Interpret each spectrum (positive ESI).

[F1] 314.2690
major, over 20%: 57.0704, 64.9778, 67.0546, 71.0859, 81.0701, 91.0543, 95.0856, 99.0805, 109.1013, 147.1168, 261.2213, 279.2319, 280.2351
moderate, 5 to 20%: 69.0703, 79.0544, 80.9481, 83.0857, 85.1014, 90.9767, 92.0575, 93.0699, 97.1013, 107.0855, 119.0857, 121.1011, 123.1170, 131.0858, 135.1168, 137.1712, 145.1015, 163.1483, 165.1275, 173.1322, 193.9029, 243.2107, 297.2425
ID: Ion C18H36NO3+, likely [M+NH4]+ of C18H32O3; structure open. Confidence 0.95. RT 334 s.
Assigned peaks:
- 57.0704: C4H9+
- 67.0546: C5H7+
- 69.0703: C5H9+
- 71.0859: C5H11+
- 79.0544: C6H7+
- 81.0701: C6H9+
- 83.0857: C6H11+
- 85.1014: C6H13+
- 91.0543: C7H7+
- 93.0699: C7H9+
- 95.0856: C7H11+
- 97.1013: C7H13+
- 99.0805: C6H11O+
- 107.0855: C8H11+
- 109.1013: C8H13+
- 119.0857: C9H11+
- 121.1011: C9H13+
- 123.1170: C9H15+
- 131.0858: C10H11+
- 135.1168: C10H15+
- 145.1015: C11H13+
- 147.1168: C11H15+
- 163.1483: C12H19+
- 165.1275: C11H17O+
- 243.2107: C18H27+ (H9NO3 lost)
- 261.2213: C18H29O+ (2 H2O + NH3 lost)
- 279.2319: C18H31O2+ (H2O + NH3 lost)
- 297.2425: C18H33O3+ (NH3 lost)

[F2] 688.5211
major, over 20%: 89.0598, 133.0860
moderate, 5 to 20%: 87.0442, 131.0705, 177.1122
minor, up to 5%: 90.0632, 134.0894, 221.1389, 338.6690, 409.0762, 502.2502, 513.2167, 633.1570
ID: Ion C34H74NO12+, likely [M+NH4]+ of C34H70O12; structure open. Confidence 0.86. RT 337 s.
Assigned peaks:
- 87.0442: C4H7O2+
- 89.0598: C4H9O2+
- 131.0705: C6H11O3+
- 133.0860: C6H13O3+
- 177.1122: C8H17O4+
Candidates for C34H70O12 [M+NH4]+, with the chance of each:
- CCCCCCCCCCCCOCCOCCOCCOCCOCCOCCOCCOCCOCCOCCOCCO, p=36%
- CCCCCCCCCCC(C)OCCOCCOCCOCCOCCOCCOCCOCCOCCOCCOCCO (in silico), p=4%
- none of these, p=60%

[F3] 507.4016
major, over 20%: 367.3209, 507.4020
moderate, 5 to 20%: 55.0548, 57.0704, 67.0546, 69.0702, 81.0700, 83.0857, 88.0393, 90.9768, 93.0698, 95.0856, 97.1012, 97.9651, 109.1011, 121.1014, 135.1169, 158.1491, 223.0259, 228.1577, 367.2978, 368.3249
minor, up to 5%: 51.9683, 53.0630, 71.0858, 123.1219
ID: Ion formula probably C29H56NaO5+. Confidence 0.66. RT 335 s.
Assigned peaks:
- 55.0548: C4H7+
- 57.0704: C4H9+
- 67.0546: C5H7+
- 69.0702: C5H9+
- 71.0858: C5H11+
- 81.0700: C6H9+
- 83.0857: C6H11+
- 93.0698: C7H9+
- 95.0856: C7H11+
- 97.1012: C7H13+
- 109.1011: C8H13+
- 121.1014: C9H13+
- 135.1169: C10H15+
- 367.3209: C23H43O3+
- 507.4020: C29H56NaO5+ (precursor)

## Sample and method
Source: Homo sapiens
MS platform: Q Exactive
Study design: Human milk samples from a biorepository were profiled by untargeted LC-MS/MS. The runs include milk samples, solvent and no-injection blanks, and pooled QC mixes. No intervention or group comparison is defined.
Material: human milk
Accession: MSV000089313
